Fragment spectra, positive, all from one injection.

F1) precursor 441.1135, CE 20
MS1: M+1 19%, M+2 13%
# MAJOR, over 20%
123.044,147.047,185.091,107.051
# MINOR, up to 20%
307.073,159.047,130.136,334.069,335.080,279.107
Ranked ion formulas (unconfirmed): C19H25N2O6S2+, score 0.08. RT 17 s.

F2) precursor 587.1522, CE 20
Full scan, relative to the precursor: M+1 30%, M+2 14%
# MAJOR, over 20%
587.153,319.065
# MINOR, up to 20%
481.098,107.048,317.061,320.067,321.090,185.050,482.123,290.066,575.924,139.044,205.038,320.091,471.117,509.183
Ranked ion formulas (unconfirmed): C24H31N2O13S+, score 0.13. RT 19 s.

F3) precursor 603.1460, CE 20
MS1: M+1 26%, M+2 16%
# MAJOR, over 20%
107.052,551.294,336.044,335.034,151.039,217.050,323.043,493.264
Tentative composition C30H28NaO12+. Another ion of the same compound would help confirm this. RT 19 s.
Assigned peaks: m/z 151.039 C8H7O3+ | m/z 217.050 C12H9O4+ | m/z 323.043 C14H11O9+

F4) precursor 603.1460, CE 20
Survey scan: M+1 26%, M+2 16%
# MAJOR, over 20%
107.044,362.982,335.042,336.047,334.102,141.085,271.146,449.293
Tentative composition C30H28NaO12+. Another ion of the same compound would help confirm this. RT 20 s.

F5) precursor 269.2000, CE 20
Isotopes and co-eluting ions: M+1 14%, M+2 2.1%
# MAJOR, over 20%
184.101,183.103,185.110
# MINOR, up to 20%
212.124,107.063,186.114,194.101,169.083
[M+H]+ of C18H24N2; best candidate, uncertain: 6PPD, CC(C)CC(C)Nc1ccc(Nc2ccccc2)cc1. Likely class: Organonitrogen compounds. RT 38 s.
Chance of each structure for C18H24N2 [M+H]+: 6PPD, CC(C)CC(C)Nc1ccc(Nc2ccccc2)cc1 (0.58) | N-(4-Methylpentan-2-yl)-N-phenylbenzene-1,4-diamine, CC(C)CC(C)N(c1ccccc1)c1ccc(N)cc1 (0.09) | 4-N-hexan-2-yl-1-N-phenylbenzene-1,4-diamine, CCCCC(C)Nc1ccc(Nc2ccccc2)cc1 (0.05) | something else (0.28)

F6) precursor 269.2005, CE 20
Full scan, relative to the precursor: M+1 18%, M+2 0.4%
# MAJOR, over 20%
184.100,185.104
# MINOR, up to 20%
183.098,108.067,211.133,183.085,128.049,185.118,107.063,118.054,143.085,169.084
Best structure, with high confidence: 6PPD, CC(C)CC(C)Nc1ccc(Nc2ccccc2)cc1 (C18H24N2, [M+H]+). This scan alone may not settle the call. RT 38 s.
Chance of each structure for C18H24N2 [M+H]+: 6PPD, CC(C)CC(C)Nc1ccc(Nc2ccccc2)cc1 (0.93) | something else (0.07)
Assigned peaks: m/z 128.049 C9H6N+ (C9H19N lost) | m/z 143.085 C11H11+ (C7H14N2 lost)

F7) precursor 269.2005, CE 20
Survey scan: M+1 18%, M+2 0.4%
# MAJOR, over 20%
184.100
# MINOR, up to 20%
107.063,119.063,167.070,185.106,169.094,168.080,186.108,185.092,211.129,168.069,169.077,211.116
[M+H]+ of C18H24N2; best candidate, uncertain: 6PPD, CC(C)CC(C)Nc1ccc(Nc2ccccc2)cc1. Likely class: Organonitrogen compounds. RT 39 s.
Chance of each structure for C18H24N2 [M+H]+: 6PPD, CC(C)CC(C)Nc1ccc(Nc2ccccc2)cc1 (0.58) | N-(4-Methylpentan-2-yl)-N-phenylbenzene-1,4-diamine, CC(C)CC(C)N(c1ccccc1)c1ccc(N)cc1 (0.04) | 4-N-hexan-2-yl-1-N-phenylbenzene-1,4-diamine, CCCCC(C)Nc1ccc(Nc2ccccc2)cc1 (0.03) | something else (0.35)
Assigned peaks: m/z 168.080 C12H10N+ (C6H15N lost) | m/z 169.077 C11H9N2+ (C7H16 lost)

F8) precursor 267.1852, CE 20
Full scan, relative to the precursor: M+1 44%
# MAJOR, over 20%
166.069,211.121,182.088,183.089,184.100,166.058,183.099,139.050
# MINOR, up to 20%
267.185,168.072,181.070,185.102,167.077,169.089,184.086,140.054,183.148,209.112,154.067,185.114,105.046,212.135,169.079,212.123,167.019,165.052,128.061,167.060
Composition C18H23N2+; not identified further. This scan alone may not settle the call. Some main peaks are unassigned, so the spectrum may be mixed. RT 47 s.

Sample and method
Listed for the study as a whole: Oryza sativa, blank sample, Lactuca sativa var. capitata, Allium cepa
MS platform: Waters Xevo G2 Q-Tof
This injection: tissue: leaf, stem; organism: Citrullus lanatus subsp. Vulgaris; growth med: soil (promix and vermiculite); cultivar: sugar moon
Study: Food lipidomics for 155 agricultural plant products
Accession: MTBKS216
